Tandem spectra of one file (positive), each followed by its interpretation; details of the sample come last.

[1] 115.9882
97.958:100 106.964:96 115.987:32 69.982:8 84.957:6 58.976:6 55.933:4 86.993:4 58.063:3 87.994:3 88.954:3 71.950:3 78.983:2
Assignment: Likely inorganic or metal-containing ion. Estimated probability 0.80. RT 1.0 min.

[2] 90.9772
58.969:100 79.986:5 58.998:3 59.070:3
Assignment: Likely inorganic or metal-containing ion. This scan alone may not settle the call. Estimated probability 0.64. RT 1.0 min.

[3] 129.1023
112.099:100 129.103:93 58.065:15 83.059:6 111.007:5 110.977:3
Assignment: C6H13N2O+; most likely C6H12N2O as [M+H]+. No structure assigned. Estimated probability 0.90. RT 1.3 min.
Peaks: m/z 129.103 precursor | m/z 58.065 C3H8N+ (C3H5NO lost)
Structure candidates, most likely first: 1-ethyl-3-methyl-4,5-dihydroimidazol-1-ium-4-ol, CC[N+]1=CN(C)C(O)C1 as [M]+ (14%) | 1,1,4-trimethylpyrazolidin-1-ium-3-one, CC1C[N+](C)(C)N=C1[O-] as [M+H]+ (10%) | CCC1=NCCCN1O as [M+H]+ (5%) | something else (71%)

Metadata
Organism or sample type: Mus musculus
Instrument: 6545 Q-TOF LC/MS
Material: bronchoalveolar lavage fluid
Health: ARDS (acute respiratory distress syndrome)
Treatment: IL-4 engineered extracellular vesicles
Extract: chloroform-methanol-water (1:3:1)
Latitude and longitude as deposited: 40.00 N, 83.02 W
Dataset: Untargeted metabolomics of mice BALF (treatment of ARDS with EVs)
